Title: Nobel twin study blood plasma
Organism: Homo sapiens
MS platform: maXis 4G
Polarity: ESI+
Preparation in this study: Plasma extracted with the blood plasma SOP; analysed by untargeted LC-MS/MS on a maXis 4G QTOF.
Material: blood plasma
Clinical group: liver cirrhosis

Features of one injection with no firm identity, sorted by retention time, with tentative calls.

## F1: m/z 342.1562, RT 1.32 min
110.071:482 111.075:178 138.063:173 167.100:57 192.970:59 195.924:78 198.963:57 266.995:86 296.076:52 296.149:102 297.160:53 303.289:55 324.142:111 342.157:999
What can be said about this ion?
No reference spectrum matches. No confident formula. Mass differences fit CH2O2 to 296.149. Low-mass fragments fit 110.071 C5H8N3+.

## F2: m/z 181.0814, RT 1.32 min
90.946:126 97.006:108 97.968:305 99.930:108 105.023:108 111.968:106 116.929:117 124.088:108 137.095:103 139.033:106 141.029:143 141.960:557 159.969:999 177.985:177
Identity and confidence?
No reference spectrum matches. No confident formula. Mass differences fit C3H6 to 139.033.

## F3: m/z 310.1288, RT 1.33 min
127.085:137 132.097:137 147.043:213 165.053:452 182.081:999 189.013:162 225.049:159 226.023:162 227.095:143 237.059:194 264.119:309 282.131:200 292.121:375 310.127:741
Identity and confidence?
Ion formula probably C15H20NO6+.

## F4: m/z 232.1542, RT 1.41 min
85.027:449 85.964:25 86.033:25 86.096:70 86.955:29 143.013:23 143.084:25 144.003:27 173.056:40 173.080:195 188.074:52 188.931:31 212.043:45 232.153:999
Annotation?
Composition C11H22NO4+; not identified further.

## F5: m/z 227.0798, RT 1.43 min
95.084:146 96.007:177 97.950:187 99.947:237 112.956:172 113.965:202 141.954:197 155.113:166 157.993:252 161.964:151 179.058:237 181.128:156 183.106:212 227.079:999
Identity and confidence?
Ion formula probably C11H12N2NaO2+. Another ion of the same compound would help confirm this. Much of the strong signal is not assigned to this ion.

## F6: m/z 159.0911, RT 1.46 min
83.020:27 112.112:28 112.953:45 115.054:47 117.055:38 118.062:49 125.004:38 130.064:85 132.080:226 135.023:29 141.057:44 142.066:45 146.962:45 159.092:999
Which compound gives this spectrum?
Ion C10H11N2+, likely [M+H]+ of C10H10N2; structure open.

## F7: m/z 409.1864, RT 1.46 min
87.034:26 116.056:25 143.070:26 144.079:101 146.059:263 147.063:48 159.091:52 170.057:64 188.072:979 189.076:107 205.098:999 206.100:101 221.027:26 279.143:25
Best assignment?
Composition C22H25N4O4+; not identified further. A better scan would help confirm this.

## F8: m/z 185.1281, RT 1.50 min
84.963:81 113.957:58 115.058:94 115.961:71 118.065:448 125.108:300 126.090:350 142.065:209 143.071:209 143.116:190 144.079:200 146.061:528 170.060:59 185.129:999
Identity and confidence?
Composition C9H17N2O2+; not identified further.

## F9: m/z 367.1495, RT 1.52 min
132.081:118[C9H10N+] 146.059:126[C9H8NO+] 156.081:99[C11H10N+] 188.070:292[C11H10NO2+] 189.073:72 229.097:508[C13H13N2O2+] 230.097:88 276.123:101[C15H18NO4+ (loss of C2H5NO3)] 303.130:90 331.130:148 332.116:141 349.139:999[C17H21N2O6+ (loss of H2O)] 350.144:131 367.150:288[precursor]
Best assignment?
[M+H]+ of C17H22N2O7; probably 1-beta-D-Glucopyranosyl-L-tryptophan, NC(Cc1cn(C2OC(CO)C(O)C(O)C2O)c2ccccc12)C(=O)O or a near isomer. Estimated probability 0.82.
Candidates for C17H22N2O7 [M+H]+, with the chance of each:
0.30 Tryptophan 2-C-mannoside, NC(Cc1c(C2OC(CO)C(O)C(O)C2O)[nH]c2ccccc12)C(=O)O
0.22 1-beta-D-Glucopyranosyl-L-tryptophan, NC(Cc1cn(C2OC(CO)C(O)C(O)C2O)c2ccccc12)C(=O)O
0.03 O=C(O)C1Cc2c([nH]c3ccccc23)C(C(O)C(O)C(O)C(O)CO)N1
0.45 none of these

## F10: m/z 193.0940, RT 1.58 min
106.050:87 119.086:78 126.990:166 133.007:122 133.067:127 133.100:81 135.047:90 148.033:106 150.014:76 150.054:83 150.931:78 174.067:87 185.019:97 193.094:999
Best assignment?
Ion formula probably C8H14N2NaO2+. A better scan would help confirm this.

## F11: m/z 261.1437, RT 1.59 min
84.044:185[C4H6NO+] 86.058:64 86.096:388[C5H12N+] 130.049:212[C5H8NO3+] 132.101:846[C6H14NO2+] 133.108:87 142.049:68[C6H8NO3+] 152.106:49[C9H14NO+] 153.109:33 169.088:69 198.113:210 243.128:38 244.120:204 261.144:999[precursor]
What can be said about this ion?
Tentatively gamma-Glutamylleucine, CC(C)CC(NC(=O)CCC(N)C(=O)O)C(=O)O or a related isomer (C11H20N2O5, [M+H]+). Estimated probability 0.54.
Candidates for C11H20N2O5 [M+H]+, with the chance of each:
0.54 gamma-Glutamylleucine, CC(C)CC(NC(=O)CCC(N)C(=O)O)C(=O)O
0.15 gamma-Glu-Ile, CCC(C)C(NC(=O)CCC(N)C(=O)O)C(=O)O
0.08 2-[[(4S)-4-amino-4-carboxybutanoyl]amino]hexanoic acid, CCCCC(NC(=O)CCC(N)C(=O)O)C(=O)O
0.23 none of these

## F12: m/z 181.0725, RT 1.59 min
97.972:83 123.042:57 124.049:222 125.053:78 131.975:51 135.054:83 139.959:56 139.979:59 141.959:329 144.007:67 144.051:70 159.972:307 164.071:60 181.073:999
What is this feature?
Likely inorganic or metal-containing ion. Estimated probability 0.80.

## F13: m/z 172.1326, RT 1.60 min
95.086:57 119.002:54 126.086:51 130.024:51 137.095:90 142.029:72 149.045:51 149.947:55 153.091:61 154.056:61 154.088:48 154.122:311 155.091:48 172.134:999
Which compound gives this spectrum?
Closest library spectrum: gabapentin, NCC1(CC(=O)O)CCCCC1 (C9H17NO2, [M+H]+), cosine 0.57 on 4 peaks; too weak to name it. Candidate ion formulas, none certain: C9H18NO2+ (27% of fragment height). If right, neutral C9H17NO2, [M+H]+. Under C9H18NO2+: fragments: 154.122 C9H16NO+, 137.095 C9H13O+, 95.086 C7H11+. Mass differences fit H2O to 154.122, H2O + NH3 to 137.095.

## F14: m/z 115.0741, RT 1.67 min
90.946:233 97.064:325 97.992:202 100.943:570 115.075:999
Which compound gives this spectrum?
Ion C6H11O2+, likely [M+H]+ of C6H10O2; structure open.

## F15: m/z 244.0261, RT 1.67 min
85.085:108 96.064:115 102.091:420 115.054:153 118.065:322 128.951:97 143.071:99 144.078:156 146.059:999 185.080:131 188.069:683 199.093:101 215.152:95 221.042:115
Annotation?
Ion formula probably C9H10NO5S+. A better scan would help confirm this.

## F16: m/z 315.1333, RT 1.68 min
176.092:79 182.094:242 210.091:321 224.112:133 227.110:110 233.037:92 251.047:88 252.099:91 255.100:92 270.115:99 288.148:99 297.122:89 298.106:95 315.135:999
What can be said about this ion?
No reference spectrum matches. No confident formula. Mass differences fit NH3 to 298.106, H2O to 297.122.

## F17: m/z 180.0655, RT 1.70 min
77.039:40[C6H5+] 80.992:27 84.959:36 105.033:999[C7H5O+ (loss of C2H5NO2)] 106.034:33 113.964:23 134.102:22 139.973:21 161.136:22 162.051:28 168.904:23 170.964:21 180.064:108[precursor]
Best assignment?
Composition C9H10NO3+; not identified further. Class: Benzene and substituted derivatives. A better scan would help confirm this. Estimated probability 0.98.

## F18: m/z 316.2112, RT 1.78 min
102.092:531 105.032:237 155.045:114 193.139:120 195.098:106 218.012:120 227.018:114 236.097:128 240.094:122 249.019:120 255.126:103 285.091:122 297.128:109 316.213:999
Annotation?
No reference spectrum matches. No confident formula.

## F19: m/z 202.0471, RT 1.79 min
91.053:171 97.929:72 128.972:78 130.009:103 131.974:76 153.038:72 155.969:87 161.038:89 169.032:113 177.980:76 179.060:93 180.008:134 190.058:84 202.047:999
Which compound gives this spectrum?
Composition C9H9NNaO3+; not identified further. Another ion of the same compound would help confirm this.

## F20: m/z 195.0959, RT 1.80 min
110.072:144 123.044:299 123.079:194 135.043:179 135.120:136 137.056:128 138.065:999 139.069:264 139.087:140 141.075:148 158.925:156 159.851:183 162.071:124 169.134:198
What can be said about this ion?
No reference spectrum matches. No confident formula. Low-mass fragments fit 138.065 C6H8N3O+.

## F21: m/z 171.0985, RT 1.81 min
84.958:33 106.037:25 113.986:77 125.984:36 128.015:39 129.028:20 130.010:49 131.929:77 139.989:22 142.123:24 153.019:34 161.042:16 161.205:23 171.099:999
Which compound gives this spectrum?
Ion formula probably C7H16NaO3+. Another ion of the same compound would help confirm this.

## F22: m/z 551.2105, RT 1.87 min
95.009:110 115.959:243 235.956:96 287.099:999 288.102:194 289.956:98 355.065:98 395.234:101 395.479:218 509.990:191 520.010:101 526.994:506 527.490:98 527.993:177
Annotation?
Composition C26H32N4NaO8+; not identified further. A better scan would help confirm this. Much of the strong signal is not assigned to this ion.

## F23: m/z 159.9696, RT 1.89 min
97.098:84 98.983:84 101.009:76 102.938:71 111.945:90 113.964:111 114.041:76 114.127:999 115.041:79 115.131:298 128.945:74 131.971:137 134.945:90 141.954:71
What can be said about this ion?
Ion formula probably C4H2NO4S+. A better scan would help confirm this. Much of the strong signal is not assigned to this ion.

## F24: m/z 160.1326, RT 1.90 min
86.095:37 98.984:40 113.960:37 114.127:999[C7H16N+ (loss of CH2O2)] 115.130:91 117.935:61 118.947:46 120.027:45 128.020:57 131.049:36 139.031:37 148.018:40 152.950:38 160.134:865[precursor]
Annotation?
Composition C8H18NO2+; not identified further. Class: Carboxylic acids and derivatives. A better scan would help confirm this. Estimated probability 0.94.

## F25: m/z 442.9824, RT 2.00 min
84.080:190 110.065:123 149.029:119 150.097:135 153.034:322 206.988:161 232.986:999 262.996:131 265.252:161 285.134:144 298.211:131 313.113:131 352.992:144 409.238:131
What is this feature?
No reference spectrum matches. Candidate ion formulas, none certain: C10H13N4O10P2S+ (60% of fragment height). Low-mass fragments fit 84.080 C5H10N+.

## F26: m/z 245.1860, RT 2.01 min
86.096:999[C5H12N+] 87.101:59 132.103:39 133.098:28 144.080:22 147.983:27 226.972:28 245.186:613[precursor]
What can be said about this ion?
Tentatively Leucylleucine, CC(C)CC(N)C(=O)NC(CC(C)C)C(=O)O or a related isomer (C12H24N2O3, [M+H]+). Class: Carboxylic acids and derivatives. A better scan would help confirm this. Estimated probability 0.52.
Candidates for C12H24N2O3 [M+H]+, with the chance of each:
0.23 Leucylleucine, CC(C)CC(N)C(=O)NC(CC(C)C)C(=O)O
0.04 H-Leu-Ile-OH, CCC(C)C(NC(=O)C(N)CC(C)C)C(=O)O
0.03 H-Ile-Leu-OH, CCC(C)C(N)C(=O)NC(CC(C)C)C(=O)O
0.70 none of these

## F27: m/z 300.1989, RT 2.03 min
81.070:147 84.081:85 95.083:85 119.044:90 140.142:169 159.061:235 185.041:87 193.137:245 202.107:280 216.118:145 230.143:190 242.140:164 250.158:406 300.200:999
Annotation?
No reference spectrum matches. No confident formula. Low-mass fragments fit 140.142 C9H18N+, 84.081 C5H10N+.

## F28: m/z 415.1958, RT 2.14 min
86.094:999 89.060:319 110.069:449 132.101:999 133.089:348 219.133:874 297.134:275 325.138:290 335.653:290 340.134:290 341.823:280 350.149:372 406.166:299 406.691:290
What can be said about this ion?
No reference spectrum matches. No confident formula. Low-mass fragments fit 132.101 C6H14NO2+, 89.060 C4H9O2+.

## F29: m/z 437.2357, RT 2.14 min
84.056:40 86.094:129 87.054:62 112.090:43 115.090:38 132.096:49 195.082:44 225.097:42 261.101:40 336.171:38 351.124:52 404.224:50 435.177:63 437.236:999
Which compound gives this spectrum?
Composition C18H38NaO10+; not identified further. Another ion of the same compound would help confirm this.
